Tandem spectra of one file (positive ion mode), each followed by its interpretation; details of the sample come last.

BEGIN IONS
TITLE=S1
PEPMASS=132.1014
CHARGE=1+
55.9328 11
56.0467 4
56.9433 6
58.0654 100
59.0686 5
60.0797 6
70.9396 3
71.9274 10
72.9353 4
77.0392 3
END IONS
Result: Ion C6H14NO2+, likely [M+H]+ of C6H13NO2; structure open. Class: Carboxylic acids and derivatives. (p = 0.72). It comes off at 35 s.
Annotated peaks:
- 60.0797 C3H10N+ (C3H4O2 lost)
- 58.0654 C3H8N+ (C3H6O2 lost)

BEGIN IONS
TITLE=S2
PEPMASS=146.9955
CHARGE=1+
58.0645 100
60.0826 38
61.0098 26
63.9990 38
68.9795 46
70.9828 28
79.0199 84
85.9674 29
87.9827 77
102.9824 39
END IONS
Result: Likely inorganic or metal-containing ion. This scan alone may not settle the call. (p = 0.78). It comes off at 35 s.

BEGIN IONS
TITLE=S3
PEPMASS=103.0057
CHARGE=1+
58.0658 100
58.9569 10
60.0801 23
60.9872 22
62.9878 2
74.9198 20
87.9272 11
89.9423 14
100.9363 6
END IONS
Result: Likely inorganic or metal-containing ion. This scan alone may not settle the call. (p = 0.76). It comes off at 35 s.

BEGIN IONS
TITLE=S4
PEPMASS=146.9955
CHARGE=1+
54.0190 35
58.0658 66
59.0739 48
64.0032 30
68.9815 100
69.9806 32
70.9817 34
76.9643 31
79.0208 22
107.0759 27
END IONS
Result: Likely inorganic or metal-containing ion. This scan alone may not settle the call. (p = 0.78). It comes off at 36 s.

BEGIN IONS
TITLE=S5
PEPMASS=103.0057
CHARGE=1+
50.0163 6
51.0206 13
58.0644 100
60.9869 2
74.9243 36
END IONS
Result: Likely inorganic or metal-containing ion. This scan alone may not settle the call. (p = 0.77). It comes off at 36 s.

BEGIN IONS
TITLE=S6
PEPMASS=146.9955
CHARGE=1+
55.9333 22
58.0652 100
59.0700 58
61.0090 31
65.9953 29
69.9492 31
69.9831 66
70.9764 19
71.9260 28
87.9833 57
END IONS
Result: Likely inorganic or metal-containing ion. This scan alone may not settle the call. (p = 0.78). It comes off at 36 s.

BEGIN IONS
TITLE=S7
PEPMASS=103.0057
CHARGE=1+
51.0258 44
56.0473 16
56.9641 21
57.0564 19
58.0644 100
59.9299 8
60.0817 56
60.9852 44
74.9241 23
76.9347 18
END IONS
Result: Losses from the precursor: C2H6O to 56.9641. It comes off at 36 s.

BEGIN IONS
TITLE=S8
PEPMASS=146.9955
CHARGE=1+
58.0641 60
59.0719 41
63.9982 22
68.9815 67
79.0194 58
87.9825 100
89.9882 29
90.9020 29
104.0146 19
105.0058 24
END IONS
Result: Likely inorganic or metal-containing ion. This scan alone may not settle the call. (p = 0.78). It comes off at 37 s.

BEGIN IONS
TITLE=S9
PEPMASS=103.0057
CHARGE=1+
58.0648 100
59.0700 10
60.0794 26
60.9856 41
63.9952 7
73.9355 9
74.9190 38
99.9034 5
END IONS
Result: Unknown. It comes off at 37 s.

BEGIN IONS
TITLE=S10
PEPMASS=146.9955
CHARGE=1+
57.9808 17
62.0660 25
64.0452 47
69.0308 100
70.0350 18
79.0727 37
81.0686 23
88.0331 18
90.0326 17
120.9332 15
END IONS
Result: Ion formula probably C4H4ClN2O2+. This scan alone may not settle the call. Some main peaks are unassigned, so the spectrum may be mixed. It comes off at 37 s.

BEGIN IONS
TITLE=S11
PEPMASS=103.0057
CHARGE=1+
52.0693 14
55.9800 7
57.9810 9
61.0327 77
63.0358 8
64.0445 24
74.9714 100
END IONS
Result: Likely inorganic or metal-containing ion. This scan alone may not settle the call. (p = 0.77). It comes off at 37 s.

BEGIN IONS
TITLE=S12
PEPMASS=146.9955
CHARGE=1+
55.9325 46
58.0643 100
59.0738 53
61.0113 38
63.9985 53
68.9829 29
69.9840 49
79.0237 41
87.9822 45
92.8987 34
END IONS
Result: Likely inorganic or metal-containing ion. This scan alone may not settle the call. (p = 0.78). It comes off at 37 s.

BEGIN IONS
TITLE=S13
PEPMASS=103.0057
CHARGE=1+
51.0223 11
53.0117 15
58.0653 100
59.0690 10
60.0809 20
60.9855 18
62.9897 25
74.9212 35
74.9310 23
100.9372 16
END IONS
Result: No annotation. It comes off at 38 s.

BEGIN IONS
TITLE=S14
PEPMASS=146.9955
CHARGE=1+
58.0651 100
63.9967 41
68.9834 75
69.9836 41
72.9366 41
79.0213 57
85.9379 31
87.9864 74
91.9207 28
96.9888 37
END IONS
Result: Likely inorganic or metal-containing ion. This scan alone may not settle the call. (p = 0.78). It comes off at 38 s.

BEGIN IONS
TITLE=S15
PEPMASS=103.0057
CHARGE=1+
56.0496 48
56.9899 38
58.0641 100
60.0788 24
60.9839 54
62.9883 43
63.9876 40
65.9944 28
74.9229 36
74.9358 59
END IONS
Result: No annotation. It comes off at 38 s.

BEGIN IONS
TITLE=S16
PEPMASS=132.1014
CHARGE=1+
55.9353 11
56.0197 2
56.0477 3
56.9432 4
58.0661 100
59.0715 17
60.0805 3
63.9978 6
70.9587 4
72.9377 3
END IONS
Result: Ion C6H14NO2+, likely [M+H]+ of C6H13NO2; structure open. Class: Carboxylic acids and derivatives. (p = 0.73). It comes off at 39 s.
Annotated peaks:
- 58.0661 C3H8N+ (C3H6O2 lost)

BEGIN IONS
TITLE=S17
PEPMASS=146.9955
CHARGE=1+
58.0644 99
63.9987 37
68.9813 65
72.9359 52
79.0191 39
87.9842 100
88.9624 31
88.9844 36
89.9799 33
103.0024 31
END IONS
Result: Likely inorganic or metal-containing ion. This scan alone may not settle the call. (p = 0.77). It comes off at 39 s.

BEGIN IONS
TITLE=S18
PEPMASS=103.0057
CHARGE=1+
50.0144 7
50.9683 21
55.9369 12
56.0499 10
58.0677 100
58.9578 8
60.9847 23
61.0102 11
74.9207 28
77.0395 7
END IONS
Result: Unassigned. It comes off at 39 s.

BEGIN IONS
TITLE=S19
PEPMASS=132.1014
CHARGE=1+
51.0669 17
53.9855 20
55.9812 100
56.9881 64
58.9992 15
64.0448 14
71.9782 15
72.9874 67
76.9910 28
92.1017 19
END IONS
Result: The ion is C6H14NO2+. Some main peaks are unassigned, so the spectrum may be mixed. It comes off at 40 s.

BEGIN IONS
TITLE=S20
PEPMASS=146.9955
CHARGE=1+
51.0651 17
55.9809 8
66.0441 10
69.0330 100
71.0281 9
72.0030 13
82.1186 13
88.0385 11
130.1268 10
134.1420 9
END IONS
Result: Ion formula probably C4H4ClN2O2+. This scan alone may not settle the call. Some main peaks are unassigned, so the spectrum may be mixed. It comes off at 40 s.

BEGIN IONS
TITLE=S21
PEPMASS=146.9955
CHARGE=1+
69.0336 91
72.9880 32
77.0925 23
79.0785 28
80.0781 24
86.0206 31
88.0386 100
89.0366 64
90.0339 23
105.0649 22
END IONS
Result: Ion formula probably C4H4ClN2O2+. This scan alone may not settle the call. Some main peaks are unassigned, so the spectrum may be mixed. It comes off at 40 s.

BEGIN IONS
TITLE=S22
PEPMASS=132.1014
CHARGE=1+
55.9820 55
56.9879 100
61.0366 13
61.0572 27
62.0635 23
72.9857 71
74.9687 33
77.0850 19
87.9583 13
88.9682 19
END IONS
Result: The ion is C6H14NO2+. Some main peaks are unassigned, so the spectrum may be mixed. It comes off at 41 s.

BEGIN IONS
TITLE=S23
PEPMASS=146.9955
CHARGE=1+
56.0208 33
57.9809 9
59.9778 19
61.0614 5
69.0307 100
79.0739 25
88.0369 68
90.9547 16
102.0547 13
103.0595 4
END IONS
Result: Ion formula probably C4H4ClN2O2+. This scan alone may not settle the call. Some main peaks are unassigned, so the spectrum may be mixed. It comes off at 41 s.

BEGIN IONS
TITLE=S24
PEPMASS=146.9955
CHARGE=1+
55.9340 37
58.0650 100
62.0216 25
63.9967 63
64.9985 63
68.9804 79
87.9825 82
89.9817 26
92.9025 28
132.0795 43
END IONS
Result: Likely inorganic or metal-containing ion. This scan alone may not settle the call. (p = 0.77). It comes off at 41 s.

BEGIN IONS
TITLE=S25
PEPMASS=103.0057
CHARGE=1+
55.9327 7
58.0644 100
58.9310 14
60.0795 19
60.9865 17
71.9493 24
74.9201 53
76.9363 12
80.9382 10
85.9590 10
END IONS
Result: Unknown. It comes off at 41 s.

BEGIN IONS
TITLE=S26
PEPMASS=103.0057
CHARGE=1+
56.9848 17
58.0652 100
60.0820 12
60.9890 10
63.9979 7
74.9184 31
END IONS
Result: No annotation. It comes off at 42 s.

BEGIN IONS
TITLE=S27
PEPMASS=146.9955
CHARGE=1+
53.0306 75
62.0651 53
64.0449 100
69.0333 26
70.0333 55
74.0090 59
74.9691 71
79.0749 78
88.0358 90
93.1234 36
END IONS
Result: Ion formula probably C4H4ClN2O2+. This scan alone may not settle the call. Some main peaks are unassigned, so the spectrum may be mixed. It comes off at 42 s.

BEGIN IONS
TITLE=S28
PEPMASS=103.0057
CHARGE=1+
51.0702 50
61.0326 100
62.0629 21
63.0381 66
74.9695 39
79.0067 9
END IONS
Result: Likely inorganic or metal-containing ion. This scan alone may not settle the call. (p = 0.78). It comes off at 42 s.

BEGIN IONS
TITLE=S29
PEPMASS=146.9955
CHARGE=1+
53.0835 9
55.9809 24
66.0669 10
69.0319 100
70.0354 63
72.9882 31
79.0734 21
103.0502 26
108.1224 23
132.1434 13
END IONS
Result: Ion formula probably C4H4ClN2O2+. This scan alone may not settle the call. Some main peaks are unassigned, so the spectrum may be mixed. It comes off at 43 s.

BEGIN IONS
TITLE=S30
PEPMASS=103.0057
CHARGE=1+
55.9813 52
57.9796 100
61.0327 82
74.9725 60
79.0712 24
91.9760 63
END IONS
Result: Likely inorganic or metal-containing ion. (p = 0.80). It comes off at 43 s.

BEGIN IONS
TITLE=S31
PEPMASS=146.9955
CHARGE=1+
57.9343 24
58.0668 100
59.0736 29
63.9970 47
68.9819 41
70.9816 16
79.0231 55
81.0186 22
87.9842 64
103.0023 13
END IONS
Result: Likely inorganic or metal-containing ion. This scan alone may not settle the call. (p = 0.78). It comes off at 43 s.

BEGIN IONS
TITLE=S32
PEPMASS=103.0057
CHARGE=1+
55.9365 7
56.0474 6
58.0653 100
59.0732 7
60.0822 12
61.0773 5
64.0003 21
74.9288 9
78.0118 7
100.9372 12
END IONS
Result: Likely inorganic or metal-containing ion. This scan alone may not settle the call. (p = 0.78). It comes off at 44 s.

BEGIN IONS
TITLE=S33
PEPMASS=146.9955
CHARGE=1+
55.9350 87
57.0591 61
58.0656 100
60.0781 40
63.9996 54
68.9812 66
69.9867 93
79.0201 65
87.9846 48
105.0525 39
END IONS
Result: Likely inorganic or metal-containing ion. This scan alone may not settle the call. (p = 0.78). It comes off at 44 s.

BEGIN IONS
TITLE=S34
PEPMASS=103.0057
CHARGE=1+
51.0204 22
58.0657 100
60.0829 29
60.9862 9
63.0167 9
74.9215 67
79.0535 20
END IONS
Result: Likely inorganic or metal-containing ion. This scan alone may not settle the call. (p = 0.78). It comes off at 44 s.

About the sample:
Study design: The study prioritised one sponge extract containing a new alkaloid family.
Run details: run type: standard; method: UPLC-QTOF MS/MS, Agilent 6545
Dataset: Marine Specimens Lab
MassIVE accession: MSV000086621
